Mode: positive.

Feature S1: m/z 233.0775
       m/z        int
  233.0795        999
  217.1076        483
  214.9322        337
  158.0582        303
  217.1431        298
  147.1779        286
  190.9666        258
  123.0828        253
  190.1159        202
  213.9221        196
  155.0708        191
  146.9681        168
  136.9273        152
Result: Ion formula probably C11H14NaO4+. Another ion of the same compound would help confirm this. Elutes at 95 s.

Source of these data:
Species: Homo sapiens
Acquired on: maXis
Sample: clinical group: psoriasis; extract: ethanol-water (1:1); material: skin swab; method: C18 reverse phase, ESI positive, maXis
Title: Metabolites of psoriasis vs healthy skin Pilot study
